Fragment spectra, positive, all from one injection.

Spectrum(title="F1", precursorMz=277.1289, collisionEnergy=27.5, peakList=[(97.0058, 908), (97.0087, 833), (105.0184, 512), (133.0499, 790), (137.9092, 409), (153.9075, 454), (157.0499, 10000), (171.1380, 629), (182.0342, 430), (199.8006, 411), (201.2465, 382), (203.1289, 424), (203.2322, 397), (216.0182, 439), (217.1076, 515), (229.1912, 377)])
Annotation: [M+H]+ of C12H20O7, probably Triethyl citrate, CCOC(=O)CC(O)(CC(=O)OCC)C(=O)OCC. Class: Carboxylic acids and derivatives. Estimated probability 0.83. RT = 34.2 min.
Peaks: 217.1076 C10H17O5+; 203.1289 C10H19O4+; 171.1380 C10H19O2+; 157.0499 C7H9O4+; 133.0499 C5H9O4+; 105.0184 C3H5O4+
Candidates for C12H20O7 [M+H]+, with the chance of each: 0.83 Triethyl citrate, CCOC(=O)CC(O)(CC(=O)OCC)C(=O)OCC; 0.17 other

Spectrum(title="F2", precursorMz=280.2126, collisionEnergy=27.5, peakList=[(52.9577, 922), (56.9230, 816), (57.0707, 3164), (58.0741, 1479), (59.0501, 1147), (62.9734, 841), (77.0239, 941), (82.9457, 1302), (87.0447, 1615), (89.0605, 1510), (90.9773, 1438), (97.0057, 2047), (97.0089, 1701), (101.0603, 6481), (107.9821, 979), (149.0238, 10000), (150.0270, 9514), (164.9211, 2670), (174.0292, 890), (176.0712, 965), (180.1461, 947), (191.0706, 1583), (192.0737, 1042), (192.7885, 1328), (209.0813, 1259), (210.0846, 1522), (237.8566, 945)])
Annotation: Best ion formula, uncertain: C13H30NO5+. The spectrum may be mixed. RT = 34.2 min

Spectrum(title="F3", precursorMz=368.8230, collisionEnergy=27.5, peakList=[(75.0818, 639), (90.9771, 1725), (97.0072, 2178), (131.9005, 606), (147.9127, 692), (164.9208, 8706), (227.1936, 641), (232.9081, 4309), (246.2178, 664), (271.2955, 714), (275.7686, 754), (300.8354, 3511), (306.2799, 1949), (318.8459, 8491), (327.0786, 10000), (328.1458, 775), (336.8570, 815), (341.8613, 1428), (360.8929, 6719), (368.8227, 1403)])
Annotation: Likely inorganic or metal-containing ion. Estimated probability 0.80. RT = 34.3 min

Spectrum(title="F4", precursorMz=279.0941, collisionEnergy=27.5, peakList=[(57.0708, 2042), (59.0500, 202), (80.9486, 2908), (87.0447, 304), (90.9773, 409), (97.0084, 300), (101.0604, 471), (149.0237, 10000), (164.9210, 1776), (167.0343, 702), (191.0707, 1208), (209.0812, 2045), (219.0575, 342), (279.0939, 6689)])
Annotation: Best ion formula, uncertain: C18H16OP+. Much of the strong signal is not assigned to this ion. The spectrum may be mixed. RT = 34.3 min

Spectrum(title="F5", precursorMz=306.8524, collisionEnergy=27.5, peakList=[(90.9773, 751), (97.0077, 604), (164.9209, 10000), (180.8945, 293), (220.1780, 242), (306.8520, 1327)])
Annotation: Likely inorganic or metal-containing ion. Estimated probability 0.80. RT = 34.3 min

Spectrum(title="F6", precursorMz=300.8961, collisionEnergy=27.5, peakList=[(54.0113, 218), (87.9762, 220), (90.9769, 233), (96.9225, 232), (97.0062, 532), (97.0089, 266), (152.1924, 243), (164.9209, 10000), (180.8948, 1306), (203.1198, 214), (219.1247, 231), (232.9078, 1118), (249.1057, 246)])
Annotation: Likely inorganic or metal-containing ion. Estimated probability 0.80. The spectrum may be mixed. RT = 34.3 min

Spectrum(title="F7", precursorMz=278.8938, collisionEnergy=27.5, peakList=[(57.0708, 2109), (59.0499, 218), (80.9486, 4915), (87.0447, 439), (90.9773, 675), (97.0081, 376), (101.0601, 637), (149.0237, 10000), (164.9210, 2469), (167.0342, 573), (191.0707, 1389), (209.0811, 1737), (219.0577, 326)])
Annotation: Low-mass fragments fit 57.0708 C4H9+. No confident formula. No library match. The spectrum may be mixed. RT = 34.3 min

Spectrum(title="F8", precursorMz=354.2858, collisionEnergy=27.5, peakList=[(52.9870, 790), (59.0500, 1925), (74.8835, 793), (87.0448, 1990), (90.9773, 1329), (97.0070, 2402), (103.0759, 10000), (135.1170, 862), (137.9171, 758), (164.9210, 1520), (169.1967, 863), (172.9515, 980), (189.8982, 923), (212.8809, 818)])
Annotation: Low-mass fragments fit 135.1170 C10H15+, 103.0759 C5H11O2+, 87.0448 C4H7O2+, 59.0500 C3H7O+. No confident formula. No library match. RT = 34.3 min

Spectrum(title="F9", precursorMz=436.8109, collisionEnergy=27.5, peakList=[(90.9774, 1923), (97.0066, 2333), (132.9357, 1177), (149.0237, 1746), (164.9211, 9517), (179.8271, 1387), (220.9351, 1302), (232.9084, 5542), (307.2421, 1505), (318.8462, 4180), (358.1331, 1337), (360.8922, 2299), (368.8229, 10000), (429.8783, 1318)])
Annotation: Likely inorganic or metal-containing ion. Estimated probability 0.80. The spectrum may be mixed. RT = 34.3 min

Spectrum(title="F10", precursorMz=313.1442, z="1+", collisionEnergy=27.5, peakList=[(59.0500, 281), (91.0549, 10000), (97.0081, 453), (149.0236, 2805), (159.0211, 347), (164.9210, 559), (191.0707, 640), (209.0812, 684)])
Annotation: Likely Benzyl butyl phthalate, CCCCOC(=O)c1ccccc1C(=O)OCc1ccccc1 or a close isomer (C19H20O4, [M+H]+). Class: Benzene and substituted derivatives. Estimated probability 0.81. RT = 34.3 min.
Peaks: 209.0812 C11H13O4+; 191.0707 C11H11O3+; 149.0236 C8H5O3+; 91.0549 C7H7+
Candidates for C19H20O4 [M+H]+, with the chance of each: 0.81 Benzyl butyl phthalate, CCCCOC(=O)c1ccccc1C(=O)OCc1ccccc1; 0.19 other

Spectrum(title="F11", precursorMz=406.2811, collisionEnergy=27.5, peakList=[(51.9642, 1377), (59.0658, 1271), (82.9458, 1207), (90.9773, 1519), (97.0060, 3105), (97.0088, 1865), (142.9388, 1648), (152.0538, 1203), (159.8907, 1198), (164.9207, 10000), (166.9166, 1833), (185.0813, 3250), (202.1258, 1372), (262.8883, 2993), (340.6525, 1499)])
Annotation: Best ion formula, uncertain: C20H40NO7+. This spectrum alone may not be enough to confirm it. Much of the strong signal is not assigned to this ion. RT = 34.3 min

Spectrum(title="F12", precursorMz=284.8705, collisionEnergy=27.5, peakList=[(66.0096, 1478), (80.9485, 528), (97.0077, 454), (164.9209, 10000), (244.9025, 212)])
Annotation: Likely inorganic or metal-containing ion. Estimated probability 0.80. RT = 34.3 min

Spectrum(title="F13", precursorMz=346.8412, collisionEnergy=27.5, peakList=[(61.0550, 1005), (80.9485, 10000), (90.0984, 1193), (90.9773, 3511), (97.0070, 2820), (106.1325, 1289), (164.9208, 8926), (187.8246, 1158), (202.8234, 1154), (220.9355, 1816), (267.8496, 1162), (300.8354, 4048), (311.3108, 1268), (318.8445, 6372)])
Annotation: Likely inorganic or metal-containing ion. Estimated probability 0.80. RT = 34.3 min

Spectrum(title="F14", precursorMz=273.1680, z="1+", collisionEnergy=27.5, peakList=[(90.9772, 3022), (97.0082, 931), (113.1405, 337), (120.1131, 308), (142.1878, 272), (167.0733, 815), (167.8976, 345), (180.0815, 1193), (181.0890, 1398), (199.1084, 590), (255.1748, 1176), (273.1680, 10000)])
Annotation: Ion formula C12H26NaO5+; adduct and structure open. This ion alone may not settle the call. The spectrum may be mixed. RT = 34.3 min

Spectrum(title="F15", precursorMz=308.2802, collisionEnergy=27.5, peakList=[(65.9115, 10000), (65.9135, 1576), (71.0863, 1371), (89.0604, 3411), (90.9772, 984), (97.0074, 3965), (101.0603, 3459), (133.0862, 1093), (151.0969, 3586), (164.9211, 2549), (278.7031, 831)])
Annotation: Ion formula C16H38NO4+; adduct and structure open. A better scan would help confirm this. Much of the strong signal is not assigned to this ion. The spectrum may be mixed. RT = 34.3 min

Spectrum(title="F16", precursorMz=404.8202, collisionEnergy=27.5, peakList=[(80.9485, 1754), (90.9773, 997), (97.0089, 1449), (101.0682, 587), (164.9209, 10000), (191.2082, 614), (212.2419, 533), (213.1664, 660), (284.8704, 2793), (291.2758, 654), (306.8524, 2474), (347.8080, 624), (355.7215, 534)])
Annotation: Likely inorganic or metal-containing ion. Estimated probability 0.80. RT = 34.3 min

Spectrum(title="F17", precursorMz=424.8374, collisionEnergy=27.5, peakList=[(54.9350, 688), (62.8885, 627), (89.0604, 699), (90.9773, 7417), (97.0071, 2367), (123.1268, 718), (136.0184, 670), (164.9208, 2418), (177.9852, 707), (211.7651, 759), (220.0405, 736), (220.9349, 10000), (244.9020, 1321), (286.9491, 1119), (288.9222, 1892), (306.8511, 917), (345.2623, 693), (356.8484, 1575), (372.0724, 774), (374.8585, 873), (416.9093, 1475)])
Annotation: Likely inorganic or metal-containing ion. Estimated probability 0.80. The spectrum may be mixed. RT = 34.3 min

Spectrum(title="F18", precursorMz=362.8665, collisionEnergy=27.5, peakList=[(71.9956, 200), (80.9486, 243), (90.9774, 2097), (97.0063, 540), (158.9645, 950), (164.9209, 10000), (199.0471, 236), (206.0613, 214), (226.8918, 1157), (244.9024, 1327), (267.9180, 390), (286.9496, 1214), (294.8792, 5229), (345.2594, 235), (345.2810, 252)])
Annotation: Likely inorganic or metal-containing ion. Estimated probability 0.80. RT = 34.3 min

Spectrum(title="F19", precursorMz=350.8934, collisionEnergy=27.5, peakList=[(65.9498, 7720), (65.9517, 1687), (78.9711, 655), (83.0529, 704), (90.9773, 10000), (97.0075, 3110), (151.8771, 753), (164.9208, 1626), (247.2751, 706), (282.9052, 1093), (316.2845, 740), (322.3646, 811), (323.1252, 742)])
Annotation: Likely inorganic or metal-containing ion. Estimated probability 0.65. RT = 34.3 min

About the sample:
Organism: Homo sapiens
MS platform: Thermo Q Exactive Orbitrap
Strain: TERT-hWA
Treatment: adipogenic differentiation cocktail
Method: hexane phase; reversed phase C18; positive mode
Material: Adipocyte spheroids
Time: day 12
Extract: hexane phase
Study: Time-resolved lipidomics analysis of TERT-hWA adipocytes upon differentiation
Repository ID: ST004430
